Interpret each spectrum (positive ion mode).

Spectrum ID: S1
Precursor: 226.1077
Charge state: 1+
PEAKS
55.055 | 7.46 <C4H7+>
67.054 | 4.03 <C5H7+>
70.065 | 7.62 <C4H8N+>
83.049 | 3.45 <C5H7O+>
84.081 | 19.96 <C5H10N+>
85.065 | 10.40 <C5H9O+>
87.044 | 2.07 <C4H7O2+>
96.044 | 26.56 <C5H6NO+>
101.060 | 16.52 <C5H9O2+>
108.044 | 6.90 <C6H6NO+>
110.060 | 2.00 <C6H8NO+>
110.071 | 6.63
112.086 | 3.81
114.066 | 2.11
116.070 | 2.03 <C5H10NO2+>
125.070 | 2.12
126.055 | 16.64 <C6H8NO2+>
130.086 | 3.80 <C6H12NO2+ (C5H4O2 lost)>
140.070 | 1.83 <C7H10NO2+ (C4H6O2 lost)>
156.076 | 1.76
166.085 | 2.23
180.065 | 2.13 <C9H10NO3+ (C2H6O lost)>
180.101 | 11.83 <C10H14NO2+ (CH2O2 lost)>
182.080 | 3.85
208.095 | 16.48
209.092 | 4.10
209.127 | 5.79
226.106 | 100.00 <precursor>
$$$$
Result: Ion C11H16NO4+, likely [M+H]+ of C11H15NO4; structure open. It comes off at 0.4 min.

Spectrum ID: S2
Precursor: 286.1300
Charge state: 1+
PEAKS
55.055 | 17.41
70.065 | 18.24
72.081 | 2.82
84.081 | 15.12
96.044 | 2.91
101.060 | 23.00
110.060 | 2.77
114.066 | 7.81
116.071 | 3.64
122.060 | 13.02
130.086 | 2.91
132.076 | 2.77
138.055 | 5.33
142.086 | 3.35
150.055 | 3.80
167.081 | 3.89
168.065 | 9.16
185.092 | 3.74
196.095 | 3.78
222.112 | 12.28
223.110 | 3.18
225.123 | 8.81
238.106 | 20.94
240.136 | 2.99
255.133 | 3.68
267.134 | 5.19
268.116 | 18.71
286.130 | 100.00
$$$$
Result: Small ions: 168.065 C8H10NO3+, 142.086 C7H12NO2+, 138.055 C7H8NO2+, 130.086 C6H12NO2+, 122.060 C7H8NO+, 116.071 C5H10NO2+, 114.066 C4H8N3O+, 101.060 C5H9O2+, 84.081 C5H10N+, 72.081 C4H10N+, 70.065 C4H8N+, 55.055 C4H7+. Commonly read as 84.081 (lysine or pipecolate immonium), 70.065 (proline immonium), though other structures fit. It comes off at 0.4 min.

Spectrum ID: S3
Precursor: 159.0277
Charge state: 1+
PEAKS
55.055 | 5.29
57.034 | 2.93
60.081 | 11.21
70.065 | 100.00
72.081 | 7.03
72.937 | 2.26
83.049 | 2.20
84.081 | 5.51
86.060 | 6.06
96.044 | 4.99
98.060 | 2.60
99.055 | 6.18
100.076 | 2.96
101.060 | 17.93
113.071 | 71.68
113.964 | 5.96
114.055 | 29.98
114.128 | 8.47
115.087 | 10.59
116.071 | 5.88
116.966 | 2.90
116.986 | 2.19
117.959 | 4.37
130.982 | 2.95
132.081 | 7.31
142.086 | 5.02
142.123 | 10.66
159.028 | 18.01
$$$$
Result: Composition C5H4N4NaO+; not identified further. May be an in-source fragment. Much of the strong signal is not assigned to this ion. It comes off at 0.4 min.

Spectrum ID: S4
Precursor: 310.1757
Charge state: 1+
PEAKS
55.055 | 2.45
70.065 | 91.70 <C4H8N+>
71.069 | 2.94
81.034 | 2.90
81.998 | 2.74
84.081 | 16.99 <C5H10N+>
98.060 | 19.70 <C5H8NO+>
101.060 | 6.36 <C5H9O2+>
116.071 | 17.22 <C5H10NO2+>
126.055 | 25.02 <C6H8NO2+>
128.070 | 4.53 <C6H10NO2+>
130.086 | 6.45 <C6H12NO2+>
136.075 | 3.70
150.054 | 3.76
195.113 | 15.26 <C10H15N2O2+>
213.123 | 100.00 <C10H17N2O3+ (C5H7NO lost)>
214.127 | 6.08
293.078 | 3.77
293.115 | 3.64
310.177 | 43.16 <precursor>
$$$$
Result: Likely Pro-Pro-Pro, O=C(O)C1CCCN1C(=O)C1CCCN1C(=O)C1CCCN1 or a close isomer (C15H23N3O4, [M+H]+). Likely class: Polypeptides. It comes off at 0.4 min.
Chance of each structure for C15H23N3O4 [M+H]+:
- Pro-Pro-Pro, O=C(O)C1CCCN1C(=O)C1CCCN1C(=O)C1CCCN1 (77%)
- other (23%)

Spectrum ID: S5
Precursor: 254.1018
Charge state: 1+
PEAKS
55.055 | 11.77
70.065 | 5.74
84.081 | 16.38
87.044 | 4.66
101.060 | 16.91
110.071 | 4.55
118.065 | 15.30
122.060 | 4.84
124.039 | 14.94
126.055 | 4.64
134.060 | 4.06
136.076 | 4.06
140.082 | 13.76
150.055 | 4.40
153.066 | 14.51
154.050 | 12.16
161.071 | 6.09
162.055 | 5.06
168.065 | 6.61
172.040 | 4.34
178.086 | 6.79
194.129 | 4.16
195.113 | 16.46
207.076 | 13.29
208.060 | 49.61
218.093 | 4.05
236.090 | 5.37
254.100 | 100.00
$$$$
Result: Losses from the precursor: H2O to 236.090, C2H6O to 208.060. Small ions: 168.065 C8H10NO3+, 154.050 C7H8NO3+, 136.076 C8H10NO+, 126.055 C6H8NO2+, 124.039 C6H6NO2+, 122.060 C7H8NO+, 118.065 C8H8N+, 110.071 C5H8N3+, 101.060 C5H9O2+, 87.044 C4H7O2+, 84.081 C5H10N+, 70.065 C4H8N+, 55.055 C4H7+. Commonly read as 84.081 (lysine or pipecolate immonium), though other structures fit. It comes off at 0.4 min.

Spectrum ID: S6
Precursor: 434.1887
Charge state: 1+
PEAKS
70.065 | 7.41 <C4H8N+>
72.081 | 24.07 <C4H10N+>
84.081 | 10.28 <C5H10N+>
113.903 | 5.47
127.086 | 10.57 <C6H11N2O+>
128.975 | 5.78 <C3HN2O2S+>
169.097 | 36.94 <C8H13N2O2+>
201.069 | 28.52
372.199 | 6.20
386.474 | 5.93
396.852 | 5.64
416.176 | 7.34
434.191 | 100.00 <precursor>
$$$$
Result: Ion formula probably C17H32N5O4S2+. It comes off at 0.4 min.

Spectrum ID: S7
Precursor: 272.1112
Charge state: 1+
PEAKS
70.065 | 13.37 <C4H8N+>
84.044 | 3.37 <C4H6NO+>
84.081 | 10.28 <C5H10N+>
86.096 | 2.10 <C5H12N+>
87.044 | 2.98 <C4H7O2+>
100.076 | 3.28 <C5H10NO+>
101.060 | 2.36 <C5H9O2+>
110.071 | 2.09
114.066 | 6.90
116.071 | 3.17 <C5H10NO2+>
122.059 | 2.03 <C7H8NO+>
128.070 | 2.41 <C6H10NO2+>
134.060 | 4.49 <C8H8NO+>
150.055 | 2.39 <C8H8NO2+>
152.071 | 24.40 <C8H10NO2+>
153.074 | 2.64
158.093 | 2.94
166.086 | 7.28 <C9H12NO2+>
176.094 | 4.15
182.081 | 2.18 <C9H12NO3+ (CH7NaO3 lost)>
207.067 | 2.20
212.103 | 3.44
224.092 | 2.51
226.120 | 2.99
227.138 | 2.73
232.127 | 2.11
254.113 | 8.75
272.112 | 100.00 <precursor>
$$$$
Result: Ion formula probably C10H19NNaO6+. Another ion of the same compound would help confirm this. It comes off at 0.4 min.

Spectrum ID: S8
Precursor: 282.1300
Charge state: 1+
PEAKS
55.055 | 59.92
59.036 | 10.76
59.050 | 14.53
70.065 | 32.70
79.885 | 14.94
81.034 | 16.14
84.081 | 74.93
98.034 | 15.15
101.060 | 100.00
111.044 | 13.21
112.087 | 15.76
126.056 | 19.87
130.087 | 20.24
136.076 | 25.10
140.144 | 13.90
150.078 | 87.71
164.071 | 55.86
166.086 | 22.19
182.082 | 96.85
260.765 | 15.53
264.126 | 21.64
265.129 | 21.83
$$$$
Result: Small ions: 130.087 C6H12NO2+, 112.087 C5H10N3+, 111.044 C6H7O2+, 101.060 C5H9O2+, 84.081 C5H10N+, 70.065 C4H8N+, 59.050 C3H7O+, 55.055 C4H7+. Commonly read as 84.081 (lysine or pipecolate immonium), 70.065 (proline immonium), though other structures fit. It comes off at 0.4 min.

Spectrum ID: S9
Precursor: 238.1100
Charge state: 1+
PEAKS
55.055 | 9.93 <C4H7+>
58.066 | 90.72 <C3H8N+>
70.066 | 6.00 <C4H8N+>
72.081 | 32.06 <C4H10N+>
83.049 | 4.94 <C5H7O+>
84.081 | 9.44 <C5H10N+>
87.044 | 7.04 <C4H7O2+>
96.044 | 6.95 <C5H6NO+>
101.060 | 24.68 <C5H9O2+>
101.107 | 39.75
102.091 | 4.66 <C5H12NO+>
132.080 | 7.98 <C9H10N+>
134.060 | 4.76 <C8H8NO+>
138.055 | 31.18 <C7H8NO2+>
139.087 | 5.59
150.055 | 35.84 <C8H8NO2+ (C4H8O2 lost)>
152.071 | 7.05 <C8H10NO2+ (C4H6O2 lost)>
170.883 | 4.06
176.070 | 33.03 <C10H10NO2+ (C2H6O2 lost)>
192.089 | 17.46
192.103 | 6.32 <C11H14NO2+ (CH2O2 lost)>
193.097 | 7.26
220.098 | 25.05 <C12H14NO3+ (H2O lost)>
224.090 | 6.11
238.106 | 100.00 <precursor>
$$$$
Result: Ion formula probably C12H16NO4+. It comes off at 0.4 min.

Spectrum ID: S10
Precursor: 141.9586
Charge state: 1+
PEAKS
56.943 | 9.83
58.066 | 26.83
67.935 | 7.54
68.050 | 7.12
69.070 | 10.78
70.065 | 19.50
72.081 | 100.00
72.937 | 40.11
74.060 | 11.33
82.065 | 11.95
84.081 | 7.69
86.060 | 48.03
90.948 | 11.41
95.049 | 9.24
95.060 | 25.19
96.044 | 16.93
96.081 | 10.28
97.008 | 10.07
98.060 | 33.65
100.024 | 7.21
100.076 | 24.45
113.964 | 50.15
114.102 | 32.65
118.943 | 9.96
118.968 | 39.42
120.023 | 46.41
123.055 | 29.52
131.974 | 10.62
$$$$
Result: Reads as iron adduct ion (FeC3H4NO2+). This scan alone may not settle the call. It comes off at 0.4 min.

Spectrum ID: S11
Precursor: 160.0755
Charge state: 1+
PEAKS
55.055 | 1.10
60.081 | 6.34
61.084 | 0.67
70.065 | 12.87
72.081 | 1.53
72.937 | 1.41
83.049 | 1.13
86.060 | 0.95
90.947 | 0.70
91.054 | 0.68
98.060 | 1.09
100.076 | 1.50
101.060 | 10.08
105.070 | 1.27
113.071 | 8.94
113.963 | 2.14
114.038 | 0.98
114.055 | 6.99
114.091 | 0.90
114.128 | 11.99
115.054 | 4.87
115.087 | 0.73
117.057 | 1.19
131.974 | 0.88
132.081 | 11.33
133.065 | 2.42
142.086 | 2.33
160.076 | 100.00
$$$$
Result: Ion C10H10NO+, likely [M+H]+ of C10H9NO; structure open. It comes off at 0.4 min.

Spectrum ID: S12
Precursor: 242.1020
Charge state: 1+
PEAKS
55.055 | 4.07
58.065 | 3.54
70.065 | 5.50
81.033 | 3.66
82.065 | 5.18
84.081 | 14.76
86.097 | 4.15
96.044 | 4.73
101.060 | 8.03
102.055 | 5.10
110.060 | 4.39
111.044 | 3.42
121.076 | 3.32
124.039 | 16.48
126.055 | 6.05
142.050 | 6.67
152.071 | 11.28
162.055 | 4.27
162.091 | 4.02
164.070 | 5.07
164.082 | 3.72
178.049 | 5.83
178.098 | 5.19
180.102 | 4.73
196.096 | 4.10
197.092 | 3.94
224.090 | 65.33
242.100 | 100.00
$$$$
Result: Small ions: 152.071 C8H10NO2+, 142.050 C6H8NO3+, 126.055 C6H8NO2+, 124.039 C6H6NO2+, 121.076 C7H9N2+, 111.044 C6H7O2+, 102.055 C4H8NO2+, 101.060 C5H9O2+, 86.097 C5H12N+, 84.081 C5H10N+, 82.065 C5H8N+, 81.033 C5H5O+, 70.065 C4H8N+, 58.065 C3H8N+, 55.055 C4H7+. Commonly read as 84.081 (lysine or pipecolate immonium), though other structures fit. It comes off at 0.4 min.

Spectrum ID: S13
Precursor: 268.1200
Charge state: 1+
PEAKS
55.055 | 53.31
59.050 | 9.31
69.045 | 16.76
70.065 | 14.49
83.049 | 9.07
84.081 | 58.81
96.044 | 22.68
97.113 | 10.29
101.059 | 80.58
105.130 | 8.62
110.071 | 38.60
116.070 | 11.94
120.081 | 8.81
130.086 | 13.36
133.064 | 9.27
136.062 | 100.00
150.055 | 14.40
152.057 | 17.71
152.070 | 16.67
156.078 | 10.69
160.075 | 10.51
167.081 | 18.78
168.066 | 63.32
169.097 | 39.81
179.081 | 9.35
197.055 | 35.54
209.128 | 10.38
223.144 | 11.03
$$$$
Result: Small ions: 168.066 C8H10NO3+, 136.062 C5H6N5+, 130.086 C6H12NO2+, 120.081 C8H10N+, 116.070 C5H10NO2+, 110.071 C5H8N3+, 101.059 C5H9O2+, 96.044 C5H6NO+, 84.081 C5H10N+, 83.049 C5H7O+, 70.065 C4H8N+, 69.045 C3H5N2+, 59.050 C3H7O+, 55.055 C4H7+. Commonly read as 136.062 (protonated adenine), 110.071 (histidine immonium), 84.081 (lysine or pipecolate immonium), though other structures fit. It comes off at 0.4 min.

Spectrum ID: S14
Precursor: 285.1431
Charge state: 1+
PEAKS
55.055 | 9.12 <C4H7+>
64.891 | 3.20
70.066 | 21.12 <C4H8N+>
72.081 | 4.98 <C4H10N+>
84.081 | 25.10 <C5H10N+>
86.097 | 4.91 <C5H12N+>
96.045 | 4.16 <C5H6NO+>
100.076 | 6.32 <C5H10NO+>
101.060 | 21.96 <C5H9O2+>
110.072 | 4.95
116.070 | 4.93 <C5H10NO2+>
142.086 | 6.38 <C7H12NO2+>
166.087 | 4.11 <C9H12NO2+>
167.082 | 6.07 <C8H11N2O2+>
168.066 | 4.48 <C8H10NO3+>
220.135 | 4.17
225.124 | 6.49 <C11H17N2O3+ (C2H4O2 lost)>
255.134 | 6.62 <C12H19N2O4+ (CH2O lost)>
267.134 | 14.86 <C13H19N2O4+ (H2O lost)>
279.800 | 3.98
285.144 | 100.00 <precursor>
$$$$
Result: Ion C13H21N2O5+, likely [M+H]+ of C13H20N2O5; structure open. It comes off at 0.5 min.

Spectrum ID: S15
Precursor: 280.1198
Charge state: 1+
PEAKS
55.055 | 7.81 <C4H7+>
56.050 | 6.20 <C3H6N+>
70.066 | 7.68 <C4H8N+>
81.034 | 5.19 <C5H5O+>
83.050 | 3.80 <C5H7O+>
84.081 | 25.46 <C5H10N+>
89.006 | 20.59 <C3H5OS+>
101.060 | 22.05 <C5H9O2+>
126.092 | 4.37 <C7H12NO+>
130.086 | 4.13 <C6H12NO2+>
138.091 | 31.03 <C8H12NO+>
154.087 | 4.07
156.102 | 49.02 <C8H14NO2+>
163.042 | 12.48 <C6H11O3S+>
196.098 | 4.26
221.019 | 4.12
280.121 | 100.00 <precursor>
$$$$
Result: Ion formula probably C11H22NO5S+. It comes off at 0.5 min.

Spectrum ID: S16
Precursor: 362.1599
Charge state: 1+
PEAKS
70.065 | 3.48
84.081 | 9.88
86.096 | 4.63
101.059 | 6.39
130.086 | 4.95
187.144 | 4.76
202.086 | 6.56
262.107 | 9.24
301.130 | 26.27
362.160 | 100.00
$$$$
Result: Ranked ion formulas (unconfirmed): C19H24NO6+ (score 0.89, explains 91%). Under C19H24NO6+: peaks explained: 262.107 C14H16NO4+, 202.086 C12H12NO2+, 101.059 C5H9O2+. It comes off at 0.5 min.

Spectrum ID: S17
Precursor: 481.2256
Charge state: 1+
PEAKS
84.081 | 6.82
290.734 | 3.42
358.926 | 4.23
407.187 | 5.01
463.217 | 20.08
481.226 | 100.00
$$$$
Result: Losses from the precursor: H2O to 463.217. Small ions: 84.081 C5H10N+. Commonly read as 84.081 (lysine or pipecolate immonium), though other structures fit. It comes off at 0.5 min.

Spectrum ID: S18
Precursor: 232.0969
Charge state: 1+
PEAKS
72.081 | 2.01
84.081 | 3.66
91.054 | 11.28 <C7H7+>
96.044 | 51.81 <C5H6NO+>
101.060 | 2.16
114.066 | 53.37
115.070 | 4.90
119.049 | 8.68 <C8H7O+>
137.060 | 100.00 <C8H9O2+ (C5H5NO lost)>
138.063 | 5.15
186.112 | 2.24
232.096 | 26.71 <precursor>
$$$$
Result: Ion formula probably C13H14NO3+. It comes off at 0.5 min.
Chance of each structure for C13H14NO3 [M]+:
- Oc1ccc[n+](CCc2ccc(O)c(O)c2)c1 (in silico) (18%)
- other (82%)

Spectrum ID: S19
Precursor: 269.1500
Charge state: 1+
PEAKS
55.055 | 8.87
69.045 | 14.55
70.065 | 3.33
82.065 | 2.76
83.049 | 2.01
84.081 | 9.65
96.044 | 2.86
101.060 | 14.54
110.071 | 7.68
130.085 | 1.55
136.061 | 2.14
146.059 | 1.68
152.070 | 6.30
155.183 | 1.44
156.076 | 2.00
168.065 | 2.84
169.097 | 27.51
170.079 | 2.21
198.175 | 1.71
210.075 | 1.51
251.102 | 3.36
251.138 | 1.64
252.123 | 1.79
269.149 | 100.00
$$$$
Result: Ranked ion formulas (unconfirmed): C13H21N2O4+ (score 0.78, explains 74%). Top candidate: [M+H]+ of C13H20N2O4. Under C13H21N2O4+: fragments: 252.123 C13H18NO4+, 251.138 C13H19N2O3+, 169.097 C8H13N2O2+, 168.065 C8H10NO3+, 152.070 C8H10NO2+, 146.059 C9H8NO+, 101.060 C5H9O2+, 96.044 C5H6NO+, 84.081 C5H10N+, 83.049 C5H7O+, 82.065 C5H8N+, 70.065 C4H8N+, 69.045 C3H5N2+, 55.055 C4H7+. It comes off at 0.5 min.

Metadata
Organism: Rattus
Mass spectrometer: Q Exactive
Preparation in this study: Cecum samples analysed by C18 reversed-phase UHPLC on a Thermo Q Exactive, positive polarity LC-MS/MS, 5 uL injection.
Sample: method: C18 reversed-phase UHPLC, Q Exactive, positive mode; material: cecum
Project: SEED - Rat Cecum
